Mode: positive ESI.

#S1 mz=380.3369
(85.102 155) [C6H13+]; (89.060 999); (97.102 28); (107.071 52) [C4H11O3+]; (133.086 438); (151.096 68) [C6H15O4+]; (177.112 84); (195.123 385) [C8H19O5+]; (339.157 29); (363.310 316)
Best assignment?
Likely 3,6,9,12-Tetraoxatetracosan-1-ol, CCCCCCCCCCCCOCCOCCOCCOCCO or a close isomer (C20H42O5, [M+NH4]+). Likely class: Organooxygen compounds. Confidence 0.83. Retention time: 11.3 min.
Ranked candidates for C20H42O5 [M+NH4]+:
- 0.83 3,6,9,12-Tetraoxatetracosan-1-ol, CCCCCCCCCCCCOCCOCCOCCOCCO
- 0.06 2-[2-[2-[2-(3-methylundecoxy)ethoxy]ethoxy]ethoxy]ethanol, CCCCCCCCC(C)CCOCCOCCOCCOCCO
- 0.11 other

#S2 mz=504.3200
(85.102 150) [C6H13+]; (89.060 999) [C4H9O2+]; (97.102 35); (133.086 594) [C6H13O3+]; (151.097 46) [C6H15O4+]; (177.112 107) [C8H17O4+]; (195.123 33); (239.149 375) [C10H23O6+]; (257.247 66) [C16H33O2+]; (407.337 959)
Best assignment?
Likely C12-alkyl-5-ethoxy-sulfate, CCCCCCCCCCCCOCCOCCOCCOCCOCCOS(=O)(=O)O or a close isomer (C22H46O9S, [M+NH4]+). Likely class: Organic sulfuric acids and derivatives. Confidence 0.74. Retention time: 11.4 min.
Ranked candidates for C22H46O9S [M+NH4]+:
- 0.74 C12-alkyl-5-ethoxy-sulfate, CCCCCCCCCCCCOCCOCCOCCOCCOCCOS(=O)(=O)O
- 0.26 other

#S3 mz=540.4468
(85.102 195) [C6H13+]; (89.060 999); (133.086 612); (177.112 141); (256.264 86) [C16H34NO+]; (284.294 106); (285.278 79); (327.202 120) [C14H31O8+]; (522.525 225); (523.418 102)
Identity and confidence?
Tentatively CCCCCCCCCCCCCCOCCOCCOCCOCCOCCOCCOCCO or a related isomer (C28H58O8, [M+NH4]+). Likely class: Organooxygen compounds. Confidence 0.52. Retention time: 11.3 min.
Ranked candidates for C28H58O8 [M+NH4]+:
- 0.52 CCCCCCCCCCCCCCOCCOCCOCCOCCOCCOCCOCCO
- 0.48 other

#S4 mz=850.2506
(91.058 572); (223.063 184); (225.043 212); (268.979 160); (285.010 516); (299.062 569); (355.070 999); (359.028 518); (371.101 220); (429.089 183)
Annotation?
Likely siloxane background ion. Confidence 0.95. Retention time: 11.3 min.

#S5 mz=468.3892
(85.102 147) [C6H13+]; (87.045 24); (89.060 999); (97.102 35); (117.092 29); (133.086 493); (177.112 134); (257.248 63) [C16H33O2+]; (283.175 113) [C12H27O7+]; (451.363 150) [C24H51O7+]
Which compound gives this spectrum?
C24H54NO7+; most likely C24H50O7 as [M+NH4]+. No structure assigned. Likely class: Organooxygen compounds. Confidence 0.82. Retention time: 11.5 min.
Ranked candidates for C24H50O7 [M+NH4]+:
- 0.38 Hexaethylene glycol monododecyl ether, CCCCCCCCCCCCOCCOCCOCCOCCOCCOCCO
- 0.05 CCCCCCCCCCC(C)OCCOCCOCCOCCOCCOCCO (in silico)
- 0.57 other

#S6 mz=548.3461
(85.102 148) [C6H13+]; (89.060 999) [C4H9O2+]; (117.091 37); (133.086 531) [C6H13O3+]; (177.112 161) [C8H17O4+]; (257.248 105) [C16H33O2+]; (283.175 179) [C12H27O7+]; (301.273 46); (451.363 586) [C24H51O7+]; (468.389 55)
What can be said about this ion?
Tentatively CCCCCCCCCCCCOCCOCCOCCOCCOCCOCCOS(=O)(=O)O or a related isomer (C24H50O10S, [M+NH4]+). Likely class: Organic sulfuric acids and derivatives. Confidence 0.70. Retention time: 11.5 min.
Ranked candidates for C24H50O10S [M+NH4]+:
- 0.70 CCCCCCCCCCCCOCCOCCOCCOCCOCCOCCOS(=O)(=O)O
- 0.30 other

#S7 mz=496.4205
(85.102 101) [C6H13+]; (89.060 999); (109.102 63) [C8H13+]; (133.086 706); (177.112 202); (187.112 54) [C13H15O+]; (283.174 401); (346.218 51); (468.992 54); (479.389 64)
Annotation?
C26H58NO7+; most likely C26H54O7 as [M+NH4]+. No structure assigned. Confidence 0.89. Retention time: 11.2 min.
Ranked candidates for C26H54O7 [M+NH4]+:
- 0.30 3,6,9,12,15,18-Hexaoxadotriacontan-1-ol, CCCCCCCCCCCCCCOCCOCCOCCOCCOCCOCCO
- 0.07 CCCCCCCCCCCCC(C)OCCOCCOCCOCCOCCOCCO (in silico)
- 0.63 other

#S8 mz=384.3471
(81.071 220) [C6H9+]; (83.086 311) [C6H11+]; (95.086 250) [C7H11+]; (97.102 317) [C7H13+]; (111.117 147) [C8H15+]; (121.101 153) [C9H13+]; (135.117 193) [C10H15+]; (303.305 247); (321.315 329); (338.342 999)
What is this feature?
C23H46NO3+; most likely C23H45NO3 as [M+H]+. No structure assigned. Confidence 0.98. Retention time: 11.4 min.
Ranked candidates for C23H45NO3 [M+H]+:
- 0.14 23-amino-23-oxotricosanoic acid, NC(=O)CCCCCCCCCCCCCCCCCCCCCC(=O)O
- 0.86 other

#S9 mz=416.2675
(85.102 128) [C6H13+]; (89.060 964) [C4H9O2+]; (97.102 23); (107.071 54) [C4H11O3+]; (133.086 341) [C6H13O3+]; (151.097 999) [C6H15O4+]; (257.248 45) [C16H33O2+]; (319.284 797)
What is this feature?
Likely 2-[2-(2-dodecoxyethoxy)ethoxy]ethyl hydrogen sulfate, CCCCCCCCCCCCOCCOCCOCCOS(=O)(=O)O or a close isomer (C18H38O7S, [M+NH4]+). Likely class: Organic sulfuric acids and derivatives. Confidence 0.70. Retention time: 11.1 min.
Ranked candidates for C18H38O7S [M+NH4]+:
- 0.70 2-[2-(2-dodecoxyethoxy)ethoxy]ethyl hydrogen sulfate, CCCCCCCCCCCCOCCOCCOCCOS(=O)(=O)O
- 0.30 other

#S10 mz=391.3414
(85.102 149) [C6H13+]; (89.060 999); (107.070 66) [C4H11O3+]; (133.086 388); (149.023 828); (151.097 89) [C6H15O4+]; (167.034 62); (177.113 54); (195.123 188) [C8H19O5+]; (391.342 53) [C22H47O5+ (precursor)]
Annotation?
Likely 2-[2-[2-(2-tetradecoxyethoxy)ethoxy]ethoxy]ethanol, CCCCCCCCCCCCCCOCCOCCOCCOCCO or a close isomer (C22H46O5, [M+H]+). Likely class: Organooxygen compounds. Confidence 0.71. Retention time: 11.3 min.
Ranked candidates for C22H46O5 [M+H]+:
- 0.71 2-[2-[2-(2-tetradecoxyethoxy)ethoxy]ethoxy]ethanol, CCCCCCCCCCCCCCOCCOCCOCCOCCO
- 0.29 other

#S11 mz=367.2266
(81.071 54) [C6H9+]; (95.086 56) [C7H11+]; (109.102 60) [C8H13+]; (115.087 53); (237.091 184); (255.103 64) [C16H15O3+]; (283.170 56) [C19H23O2+]; (293.154 82) [C20H21O2+]; (349.216 192); (367.228 999) [C24H31O3+ (precursor)]
What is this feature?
The ion is C24H31O3+. Confidence 0.99. Retention time: 11.2 min.

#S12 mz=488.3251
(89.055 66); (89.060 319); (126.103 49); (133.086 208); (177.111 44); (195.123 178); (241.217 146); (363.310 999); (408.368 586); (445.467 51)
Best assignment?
Fragments with one fitting formula: 133.086 C6H13O3+, 89.060 C4H9O2+. Possible markers: 133.086 (polyethylene glycol unit), 89.060 (polyethylene glycol unit). Retention time: 11.3 min.

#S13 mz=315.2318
(85.875 56); (95.086 76) [C7H11+]; (105.070 60) [C8H9+]; (109.102 83) [C8H13+]; (133.101 73) [C10H13+]; (164.793 60); (199.148 68) [C15H19+]; (227.144 77) [C16H19O+]; (273.195 95); (315.232 999) [C21H31O2+ (precursor)]
Best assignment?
Best ion formula, uncertain: C21H31O2+. Confidence 0.77. Retention time: 11.2 min.
Ranked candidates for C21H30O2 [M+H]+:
- 0.08 COC(=O)C1(C)CCC=C(C)C1CCc1cccc(C(C)C)c1
- 0.04 COC(=O)C1(C)CCCC(C)=C1CCc1cccc(C(C)C)c1
- 0.04 C=C1CCCC(C)(C(=O)OC)C1CCc1cccc(C(C)C)c1
- 0.84 other

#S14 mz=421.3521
(85.102 134) [C6H13+]; (89.060 999); (133.086 425); (151.097 35); (171.138 686) [C10H19O2+]; (172.141 550); (177.112 54); (195.123 34); (239.149 70) [C10H23O6+]; (341.266 118)
Best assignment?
C23H49O6+; most likely C23H48O6 as [M+H]+. No structure assigned. Confidence 0.75. Retention time: 11.1 min.
Ranked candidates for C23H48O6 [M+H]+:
- 0.26 2-[2-[2-[2-(2-tridecoxyethoxy)ethoxy]ethoxy]ethoxy]ethanol, CCCCCCCCCCCCCOCCOCCOCCOCCOCCO
- 0.74 other

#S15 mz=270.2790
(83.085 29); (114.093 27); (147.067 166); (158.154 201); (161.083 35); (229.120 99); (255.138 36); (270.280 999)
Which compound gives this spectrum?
Best ion formula, uncertain: C17H36NO+. This scan alone may not settle the call. Retention time: 11.2 min.

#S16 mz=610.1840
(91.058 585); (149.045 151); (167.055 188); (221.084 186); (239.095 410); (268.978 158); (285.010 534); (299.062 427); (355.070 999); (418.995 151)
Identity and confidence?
Likely siloxane background ion. Confidence 0.95. Retention time: 11.6 min.

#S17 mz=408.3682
(85.102 141) [C6H13+]; (89.060 814); (107.071 77) [C4H11O3+]; (117.091 26); (133.086 460); (151.096 95) [C6H15O4+]; (177.112 71); (195.123 999) [C8H19O5+]; (391.343 62) [C22H47O5+]
Identity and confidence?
Tentatively 2-[2-[2-(2-tetradecoxyethoxy)ethoxy]ethoxy]ethanol, CCCCCCCCCCCCCCOCCOCCOCCOCCO or a related isomer (C22H46O5, [M+NH4]+). Likely class: Organooxygen compounds. Confidence 0.64. Retention time: 11.3 min.
Ranked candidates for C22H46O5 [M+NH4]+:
- 0.64 2-[2-[2-(2-tetradecoxyethoxy)ethoxy]ethoxy]ethanol, CCCCCCCCCCCCCCOCCOCCOCCOCCO
- 0.36 other

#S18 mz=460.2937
(85.102 139) [C6H13+]; (89.060 957) [C4H9O2+]; (97.102 30); (107.071 54) [C4H11O3+]; (133.086 399) [C6H13O3+]; (151.097 60) [C6H15O4+]; (177.112 103) [C8H17O4+]; (195.123 395) [C8H19O5+]; (257.247 49) [C16H33O2+]; (363.310 999)
What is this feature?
The ion is C20H46NO8S+. Likely class: Organic sulfuric acids and derivatives. Confidence 0.99. Retention time: 11.4 min.

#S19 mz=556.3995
(81.071 326) [C6H9+]; (84.045 685) [C4H6NO+]; (85.029 254) [C4H5O2+]; (95.086 366) [C7H11+]; (102.055 378) [C4H8NO2+]; (145.101 548) [C11H13+]; (159.117 999) [C12H15+]; (173.132 357) [C13H17+]; (395.333 331) [C28H43O+]; (437.340 534)
What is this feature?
C34H54NO5+; most likely C34H53NO5 as [M+H]+. No structure assigned. Confidence 0.85. Retention time: 11.3 min.

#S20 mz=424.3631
(85.102 143) [C6H13+]; (89.060 999); (97.102 37); (133.086 535); (151.097 45) [C6H15O4+]; (177.112 96); (195.123 39); (239.149 243) [C10H23O6+]; (257.247 37); (407.337 204) [C22H47O6+]
What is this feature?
Likely Laureth-5, CCCCCCCCCCCCOCCOCCOCCOCCOCCO or a close isomer (C22H46O6, [M+NH4]+). Likely class: Organooxygen compounds. Confidence 0.82. Retention time: 11.4 min.
Ranked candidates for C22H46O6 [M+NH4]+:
- 0.82 Laureth-5, CCCCCCCCCCCCOCCOCCOCCOCCOCCO
- 0.18 other

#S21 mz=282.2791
(81.071 348) [C6H9+]; (83.086 582) [C6H11+]; (95.086 398) [C7H11+]; (97.102 556) [C7H13+]; (111.117 254) [C8H15+]; (121.101 306) [C9H13+]; (135.117 357) [C10H15+]; (247.242 461) [C18H31+]; (265.253 380) [C18H33O+]; (282.279 999) [C18H36NO+ (precursor)]
Identity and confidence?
Tentatively the lipid FA 18:1 amide (C18H35NO, [M+H]+). Confidence 0.52. Retention time: 11.2 min.

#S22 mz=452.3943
(85.102 60) [C6H13+]; (89.060 999); (107.071 40); (133.086 820); (140.038 99); (151.097 70) [C6H15O4+]; (177.112 106); (195.122 59) [C8H19O5+]; (239.149 981) [C10H23O6+]; (435.369 51) [C24H51O6+]
Which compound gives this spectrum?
Likely CCCCCCCCCCCCCCOCCOCCOCCOCCOCCO or a close isomer (C24H50O6, [M+NH4]+). Likely class: Organooxygen compounds. Confidence 0.74. Retention time: 11.2 min.
Ranked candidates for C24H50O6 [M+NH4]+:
- 0.74 CCCCCCCCCCCCCCOCCOCCOCCOCCOCCO
- 0.26 other

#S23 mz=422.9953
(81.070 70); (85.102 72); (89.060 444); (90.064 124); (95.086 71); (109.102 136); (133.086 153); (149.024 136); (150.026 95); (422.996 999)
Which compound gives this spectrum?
Fragments with one fitting formula: 133.086 C6H13O3+, 109.102 C8H13+, 95.086 C7H11+, 89.060 C4H9O2+, 85.102 C6H13+, 81.070 C6H9+. Possible markers: 133.086 (polyethylene glycol unit), 89.060 (polyethylene glycol unit). Ranked ion formulas (unconfirmed): C14H17BrClN2O6+ (68% of fragment height). Retention time: 11.1 min.

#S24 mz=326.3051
(81.070 125) [C6H9+]; (83.086 147) [C6H11+]; (95.086 180) [C7H11+]; (97.102 96) [C7H13+]; (107.086 92) [C8H11+]; (109.101 87) [C8H13+]; (121.102 138) [C9H13+]; (308.294 179); (309.279 390); (326.305 999) [C20H40NO2+ (precursor)]
Identity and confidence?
The ion is C20H40NO2+. Likely class: Organonitrogen compounds. Confidence 1.00. Retention time: 11.0 min.

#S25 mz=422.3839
(85.102 161) [C6H13+]; (87.045 42) [C4H7O2+]; (89.060 999); (107.071 58) [C4H11O3+]; (133.086 429); (151.097 78) [C6H15O4+]; (177.112 93); (195.123 393) [C8H19O5+]; (405.358 281) [C23H49O5+]; (422.379 45)
What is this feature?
Tentatively 2-[2-[2-(2-pentadecoxyethoxy)ethoxy]ethoxy]ethanol, CCCCCCCCCCCCCCCOCCOCCOCCOCCO or a related isomer (C23H48O5, [M+NH4]+). Likely class: Organooxygen compounds. Confidence 0.52. Retention time: 11.6 min.
Ranked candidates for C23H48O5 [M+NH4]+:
- 0.52 2-[2-[2-(2-pentadecoxyethoxy)ethoxy]ethoxy]ethanol, CCCCCCCCCCCCCCCOCCOCCOCCOCCO
- 0.48 other

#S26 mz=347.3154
(83.086 28); (85.102 157) [C6H13+]; (89.060 999); (97.102 21); (107.071 53) [C4H11O3+]; (133.086 156); (151.097 304) [C6H15O4+]
Identity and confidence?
Likely 2-[2-(2-tetradecoxyethoxy)ethoxy]ethanol, CCCCCCCCCCCCCCOCCOCCOCCO or a close isomer (C20H42O4, [M+H]+). Likely class: Organooxygen compounds. Confidence 0.72. Retention time: 11.3 min.
Ranked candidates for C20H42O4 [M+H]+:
- 0.72 2-[2-(2-tetradecoxyethoxy)ethoxy]ethanol, CCCCCCCCCCCCCCOCCOCCOCCO
- 0.28 other

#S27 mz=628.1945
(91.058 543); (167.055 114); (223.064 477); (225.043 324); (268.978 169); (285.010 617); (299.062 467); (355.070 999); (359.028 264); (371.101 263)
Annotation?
Likely siloxane background ion. Confidence 0.95. Retention time: 11.5 min.

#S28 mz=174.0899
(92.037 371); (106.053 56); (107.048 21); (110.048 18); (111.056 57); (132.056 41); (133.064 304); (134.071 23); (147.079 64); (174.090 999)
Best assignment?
Mass differences fit HCN to 147.079. Fragments with one fitting formula: 134.071 C7H8N3+, 132.056 C7H6N3+. Retention time: 11.2 min.

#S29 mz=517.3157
(95.086 68) [C7H11+]; (153.054 86) [C8H9O3+]; (181.050 60) [C9H9O4+]; (191.107 51) [C12H15O2+]; (209.117 859) [C12H17O3+]; (237.112 999) [C13H17O4+]; (264.887 123); (293.174 139); (461.254 95) [C26H37O7+]; (517.309 59)
What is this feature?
C30H45O7+; most likely C30H44O7 as [M+H]+. No structure assigned. Confidence 0.70. Retention time: 11.0 min.

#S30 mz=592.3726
(85.102 164) [C6H13+]; (89.060 999) [C4H9O2+]; (117.091 53) [C6H13O2+]; (133.086 583) [C6H13O3+]; (177.112 160) [C8H17O4+]; (257.248 83) [C16H33O2+]; (301.274 63); (327.201 120); (495.389 435) [C26H55O8+]; (512.417 126)
Which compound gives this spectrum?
Tentatively CCCCCCCCCCCCOCCOCCOCCOCCOCCOCCOCCOS(=O)(=O)O or a related isomer (C26H54O11S, [M+NH4]+). Likely class: Organic sulfuric acids and derivatives. Confidence 0.57. Retention time: 11.5 min.
Ranked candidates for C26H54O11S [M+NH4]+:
- 0.57 CCCCCCCCCCCCOCCOCCOCCOCCOCCOCCOCCOS(=O)(=O)O
- 0.43 other

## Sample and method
Source given for the study: environmental samples
Acquired on: Q Exactive
Preparation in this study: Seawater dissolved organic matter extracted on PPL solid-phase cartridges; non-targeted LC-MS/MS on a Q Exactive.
Extract: PPL solid-phase extraction
Setting: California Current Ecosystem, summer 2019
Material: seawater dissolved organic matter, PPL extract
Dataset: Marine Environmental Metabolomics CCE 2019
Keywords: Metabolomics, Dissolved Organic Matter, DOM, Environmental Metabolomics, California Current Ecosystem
